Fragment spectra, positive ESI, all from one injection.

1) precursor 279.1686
high (over 25%)	103.054 [C8H7+] 120.080 [C8H10N+]
mid (5 to 25%)	104.056 107.050 [C7H7O+] 121.084 144.054 157.106 171.044 178.077 179.082 [C9H11N2O2+] 180.085 189.070 190.074 191.082 [C10H11N2O2+] 192.089 207.079 208.082 219.078 220.082 235.077 236.077 237.083 247.072 248.076 263.068 264.072 265.082 266.089
Interpretation: Ion formula probably C15H23N2O3+. Likely class: Carboxylic acids and derivatives. Confidence 0.69. Eluted at 3.4 min.

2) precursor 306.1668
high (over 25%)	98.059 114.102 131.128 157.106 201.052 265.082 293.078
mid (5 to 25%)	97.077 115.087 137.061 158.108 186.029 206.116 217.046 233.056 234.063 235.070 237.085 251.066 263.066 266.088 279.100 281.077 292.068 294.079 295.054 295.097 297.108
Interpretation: By mass alone: 131.128 C5H15N4+, 115.087 C5H11N2O+. Eluted at 3.5 min.

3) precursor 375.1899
high (over 25%)	86.096 [C5H12N+] 120.080 [C8H10N+] 157.132 [C8H17N2O+] 197.127 [C10H17N2O2+] 215.139 [C10H19N2O3+] 224.142 [C16H18N+] 229.154 [C11H21N2O3+] 243.132 [C11H19N2O4+] 252.135 [C17H18NO+] 297.156 [C18H21N2O2+] 312.156 [C19H22NO3+] 315.168 [C18H23N2O3+]
mid (5 to 25%)	88.037 102.054 [C4H8NO2+] 129.103 [C6H13N2O+] 132.099 186.089 [C12H12NO+] 187.089 188.067 217.078 233.160 242.148 245.183 251.151 273.157 [C16H21N2O2+] 285.161 286.143 [C17H20NO3+] 375.186 [C20H27N2O5+ (precursor)]
Interpretation: Ion formula probably C20H27N2O5+. Confidence 0.56. Eluted at 3.5 min.

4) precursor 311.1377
high (over 25%)	107.050 [C7H7O+] 130.065 [C9H8N+] 146.061 188.068 [C11H10NO2+] 206.094 [C15H12N+] 234.089 [C16H12NO+]
mid (5 to 25%)	103.055 [C8H7+] 118.065 [C8H8N+] 119.050 120.083 132.079 [C9H10N+] 134.073 137.083 144.080 [C10H10N+] 151.045 173.080 191.071 201.054 [C12H9O3+] 207.099 216.083 218.103 219.084 221.078 223.076 233.083 235.098 248.106 [C17H14NO+] 249.107
Interpretation: [M+H]+ of C18H18N2O3; a weak lead is O=C(O)C(Cc1c[nH]c2ccccc12)NCc1ccc(O)cc1 or something close to it. Confidence 0.50. Eluted at 3.5 min.
Chance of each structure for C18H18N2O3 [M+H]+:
O=C(O)C(Cc1c[nH]c2ccccc12)NCc1ccc(O)cc1, p=0.27
O=C(O)C(Cc1c[nH]c2ccccc12)NCc1ccccc1O, p=0.04
none of these, p=0.69

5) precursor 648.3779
high (over 25%)	89.062 99.044 [C5H7O2+] 133.084 [C6H13O3+] 155.069 [C8H11O3+] 177.111 [C8H17O4+] 305.158 [C14H25O7+] 631.352 [C28H55O15+]
mid (5 to 25%)	87.044 [C4H7O2+] 111.045 113.061 131.070 [C6H11O3+] 137.059 [C8H9O2+] 151.096 [C6H15O4+] 161.113 173.080 [C8H13O4+] 195.116 [C15H15+] 199.097 [C10H15O4+] 201.123 219.118 221.137 [C10H21O5+] 239.142 [C17H19O+] 243.117 [C19H15+] 261.130 [C12H21O6+] 283.168 [C19H23O2+] 287.142 [C21H19O+] 349.186 632.345 [C27H54NO15+] 648.380 [C28H58NO15+ (precursor)]
Interpretation: C28H58NO15+; most likely C28H54O15 as [M+NH4]+. No structure assigned. Confidence 0.74. Eluted at 3.5 min.

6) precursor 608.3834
high (over 25%)	133.086 [C6H13O3+ (piece *CCOCCOCCO)] 177.111 [C8H17O4+ (piece *CCOCCOCCOCCO)] 287.055
mid (5 to 25%)	89.060 [C4H9O2+ (piece *CCOCCO)] 102.056 104.052 120.081 123.042 [C7H7O2+] 131.070 [C6H11O3+] 136.068 169.134 173.089 177.054 [C10H9O3+] 197.128 201.120 213.122 216.080 [C16H10N+] 221.129 240.099 [C15H14NO2+] 249.102 288.059 293.130 296.194 323.155 353.208 482.264 591.350 608.389
Interpretation: Likely HO-PEG13-OH, OCCOCCOCCOCCOCCOCCOCCOCCOCCOCCOCCOCCOCCO (C26H54O14, [M+NH4]+). Confidence 0.79. Eluted at 3.6 min.
Chance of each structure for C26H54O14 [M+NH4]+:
HO-PEG13-OH, OCCOCCOCCOCCOCCOCCOCCOCCOCCOCCOCCOCCOCCO, p=0.79
none of these, p=0.21

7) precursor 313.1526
high (over 25%)	120.081 [C8H10N+]
mid (5 to 25%)	84.044 [C4H6NO+] 84.083 86.097 [C5H12N+] 93.071 98.096 [C6H12N+] 103.054 [C8H7+] 107.050 110.071 121.084 154.061 166.086 [C9H12NO2+] 176.076 195.064 203.114 206.099 221.114 250.094 267.105
low (up to 5%)	140.067 148.085 167.068 186.121 194.092 225.182 249.092 265.113 297.109
Interpretation: [M+H]+ of C18H20N2O3; a weak lead is Phe-Phe, NC(Cc1ccccc1)C(=O)NC(Cc1ccccc1)C(=O)O or something close to it. Likely class: Carboxylic acids and derivatives. Confidence 0.58. Eluted at 3.6 min.
Chance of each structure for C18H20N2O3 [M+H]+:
Phe-Phe, NC(Cc1ccccc1)C(=O)NC(Cc1ccccc1)C(=O)O, p=0.58
none of these, p=0.42

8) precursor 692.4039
high (over 25%)	133.085 [C6H13O3+] 155.070 [C8H11O3+] 177.109
mid (5 to 25%)	87.045 [C4H7O2+] 89.061 99.046 111.043 [C6H7O2+] 131.071 137.058 [C8H9O2+] 151.098 173.083 175.093 195.121 [C8H19O5+] 199.098 215.130 219.127 221.135 239.140 [C17H19O+] 243.118 261.134 [C12H21O6+] 283.168 [C19H23O2+] 287.151 305.160 349.192 [C27H25+] 375.188 675.374 [C30H59O16+] 676.389 692.402 [C30H62NO16+ (precursor)]
Interpretation: Ion formula probably C30H62NO16+. Confidence 0.52. Eluted at 3.6 min.

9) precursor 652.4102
high (over 25%)	89.060 [C4H9O2+ (piece *CCOCCO)] 133.086 [C6H13O3+ (piece *CCOCCOCCO)] 177.109
mid (5 to 25%)	102.053 120.080 127.038 [C6H7O3+] 131.068 134.085 151.100 175.093 178.112 200.135 206.081 [C11H12NO3+] 217.078 219.125 221.137 [C10H21O5+ (piece *CCOCCOCCOCCOCCO)] 225.027 245.170 248.140 249.109 [C14H17O4+] 255.138 [C17H19O2+] 261.161 [C20H21+] 274.142 [C16H20NO3+] 347.177 353.205 456.116 635.372 652.404 [C28H62NO15+ (precursor)]
Interpretation: Likely HO-PEG14-OH, OCCOCCOCCOCCOCCOCCOCCOCCOCCOCCOCCOCCOCCOCCO (C28H58O15, [M+NH4]+). Likely class: Organooxygen compounds. Confidence 0.79. Eluted at 3.6 min.
Chance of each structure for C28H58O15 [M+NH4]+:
HO-PEG14-OH, OCCOCCOCCOCCOCCOCCOCCOCCOCCOCCOCCOCCOCCOCCO, p=0.79
none of these, p=0.21

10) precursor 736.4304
high (over 25%)	89.062 133.085 [C6H13O3+] 155.070 [C8H11O3+] 177.112 [C8H17O4+] 719.386
mid (5 to 25%)	87.045 [C4H7O2+] 99.043 [C5H7O2+] 111.044 [C6H7O2+] 125.060 [C7H9O2+] 129.056 131.067 137.057 151.098 173.076 182.086 195.117 [C15H15+] 199.097 217.120 [C14H17O2+] 239.150 243.120 [C12H19O5+] 261.129 283.175 [C12H27O7+] 287.158 305.154 [C21H21O2+] 331.169 [C23H23O2+] 349.187 720.395 [C31H62NO17+] 736.422 [C32H66NO17+ (precursor)]
Interpretation: Ion formula probably C32H66NO17+. Confidence 0.57. Eluted at 3.7 min.

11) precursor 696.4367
high (over 25%)	89.060 [C4H9O2+ (piece *CCOCCO)] 133.086 [C6H13O3+ (piece *CCOCCOCCO)] 177.111 [C8H17O4+ (piece *CCOCCOCCOCCO)]
mid (5 to 25%)	131.067 221.132 [C17H17+] 228.130 265.167 309.188 [C14H29O7+ (piece *CCOCCOCCOCCOCCOCCOCCO)] 441.263 679.411 [C30H63O16+] 680.410 696.437 [C30H66NO16+ (precursor)]
low (up to 5%)	166.085 [C9H12NO2+] 175.095 [C8H15O4+] 178.110 201.118 219.121 [C10H19O5+] 237.064 239.146 [C10H23O6+ (piece *OCCOCCOCCOCCOCCO)] 243.137 [C16H19O2+] 273.147 [C17H21O3+] 294.110 [C18H16NO3+] 311.099 336.125 [C13H22NO9+] 341.181 [C14H29O9+] 356.168 [C17H26NO7+] 395.229 640.970
Interpretation: Likely HO-PEG15-OH, OCCOCCOCCOCCOCCOCCOCCOCCOCCOCCOCCOCCOCCOCCOCCO (C30H62O16, [M+NH4]+). A better scan would help confirm this. Confidence 0.79. Eluted at 3.7 min.
Chance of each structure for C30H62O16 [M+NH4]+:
HO-PEG15-OH, OCCOCCOCCOCCOCCOCCOCCOCCOCCOCCOCCOCCOCCOCCOCCO, p=0.79
none of these, p=0.21

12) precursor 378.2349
high (over 25%)	120.081 [C8H10N+]
mid (5 to 25%)	86.097 93.053 118.069 121.008 127.040 128.111 132.080 [C9H10N+] 159.112 [C7H15N2O2+] 166.085 [C9H12NO2+] 168.081 [C12H10N+] 169.131 173.131 [C13H17+] 176.107 [C11H14NO+] 176.130 183.035 185.168 187.146 [C14H19+] 188.113 195.005 200.092 [C9H14NO4+] 213.096 219.117 [C17H15+] 219.138 [C14H19O2+] 245.040 259.102 283.049 304.138
Interpretation: C20H32N3O4+; most likely C20H31N3O4 as [M+H]+. No structure assigned. A better scan would help confirm this. Confidence 0.76. Eluted at 3.7 min.
Chance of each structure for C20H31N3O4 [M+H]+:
Leu-Val-Phe, CC(C)CC(N)C(=O)NC(C(=O)NC(Cc1ccccc1)C(=O)O)C(C)C, p=0.04
Phe-Leu-Val, CC(C)CC(NC(=O)C(N)Cc1ccccc1)C(=O)NC(C(=O)O)C(C)C, p=0.03
Phe-Ile-Val, CCC(C)C(NC(=O)C(N)Cc1ccccc1)C(=O)NC(C(=O)O)C(C)C, p=0.03
Phe-Val-Ile, CCC(C)C(NC(=O)C(NC(=O)C(N)Cc1ccccc1)C(C)C)C(=O)O, p=0.03
none of these, p=0.87

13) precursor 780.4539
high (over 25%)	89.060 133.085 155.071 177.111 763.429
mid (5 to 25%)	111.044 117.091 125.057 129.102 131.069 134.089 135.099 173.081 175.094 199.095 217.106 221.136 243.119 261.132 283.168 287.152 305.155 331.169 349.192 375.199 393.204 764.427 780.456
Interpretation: Mass differences fit NH3 to 763.429. By mass alone: 111.044 C6H7O2+, 89.060 C4H9O2+. Possible markers: 89.060 (polyethylene glycol unit). Eluted at 3.7 min.

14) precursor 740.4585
high (over 25%)	133.084 [C6H13O3+ (piece *CCOCCOCCO)] 177.111 [C8H17O4+ (piece *CCOCCOCCOCCO)]
mid (5 to 25%)	89.064 117.095 122.103 132.074 134.087 157.084 [C8H13O3+] 175.093 177.055 178.117 185.157 197.055 198.110 [C10H16NO3+] 201.109 211.141 212.104 219.119 229.155 265.162 [C12H25O6+ (piece *CCOCCOCCOCCOCCOCCO)] 271.060 [C15H11O5+] 276.131 310.189 312.157 [C19H22NO3+] 371.204 [C19H31O7+] 420.118 723.432 [C32H67O17+] 740.465 [C32H70NO17+ (precursor)]
Interpretation: Likely HO-PEG16-OH, OCCOCCOCCOCCOCCOCCOCCOCCOCCOCCOCCOCCOCCOCCOCCOCCO (C32H66O17, [M+NH4]+). Likely class: Organooxygen compounds. Confidence 0.85. Eluted at 3.7 min.
Chance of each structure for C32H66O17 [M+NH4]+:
HO-PEG16-OH, OCCOCCOCCOCCOCCOCCOCCOCCOCCOCCOCCOCCOCCOCCOCCOCCO, p=0.85
none of these, p=0.15

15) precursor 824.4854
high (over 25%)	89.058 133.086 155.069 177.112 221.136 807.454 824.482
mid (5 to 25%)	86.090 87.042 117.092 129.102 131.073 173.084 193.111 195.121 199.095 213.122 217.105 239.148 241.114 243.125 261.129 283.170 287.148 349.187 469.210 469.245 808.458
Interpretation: Mass differences fit NH3 to 807.454. By mass alone: 89.058 C4H9O2+. Possible markers: 89.058 (polyethylene glycol unit). Eluted at 3.8 min.

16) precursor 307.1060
high (over 25%)	261.101 [C17H13N2O+]
mid (5 to 25%)	115.054 [C9H7+] 136.075 [C8H10NO+] 167.061 233.106 [C16H13N2+] 262.104 307.106 [C18H15N2O3+ (precursor)]
low (up to 5%)	103.055 140.050 142.065 [C10H8N+] 144.080 [C10H10N+] 146.060 [C9H8NO+] 170.062 185.068 216.072 217.094 219.098 225.174 235.089 248.089 263.106
Interpretation: C18H15N2O3+; most likely C18H14N2O3 as [M+H]+. No structure assigned. Confidence 0.88. Eluted at 3.8 min.

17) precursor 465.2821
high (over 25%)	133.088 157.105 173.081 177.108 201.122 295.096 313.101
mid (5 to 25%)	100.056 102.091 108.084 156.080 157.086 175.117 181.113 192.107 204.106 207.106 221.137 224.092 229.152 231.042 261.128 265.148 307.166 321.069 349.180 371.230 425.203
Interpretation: By mass alone: 156.080 C11H10N+. Eluted at 3.8 min.

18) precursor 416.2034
high (over 25%)	165.054 [C9H9O3+] 207.063 [C11H11O4+] 251.087 357.131 [C20H21O6+]
mid (5 to 25%)	107.048 [C7H7O+] 120.080 [C8H10N+] 121.030 143.117 167.070 [C9H11O3+] 180.100 [C10H14NO2+] 192.041 208.064 211.075 [C14H11O2+] 239.068 [C15H11O3+] 271.100 358.130
low (up to 5%)	147.043 [C9H7O2+] 149.057 156.069 159.091 166.056 177.114 208.115 252.092 253.092 285.114 290.112 298.086
Interpretation: Ion formula probably C23H30NO6+. Confidence 0.55. Eluted at 3.8 min.

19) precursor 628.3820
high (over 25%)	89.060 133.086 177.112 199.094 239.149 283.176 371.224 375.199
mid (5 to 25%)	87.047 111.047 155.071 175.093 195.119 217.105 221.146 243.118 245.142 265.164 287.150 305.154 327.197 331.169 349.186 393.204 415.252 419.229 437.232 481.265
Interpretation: By mass alone: 89.060 C4H9O2+. Possible markers: 89.060 (polyethylene glycol unit). Eluted at 3.9 min.

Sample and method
The study covers: Homo sapiens, Bacteria
Instrument: Orbitrap Fusion
Preparation in this study: Fecal samples; TMT MS3 quantitative proteomics on Orbitrap Fusion; metabolomics by LC-MS/MS on Bruker Maxis qTOF.
Title: UC Severity Multiomics MSV000082094
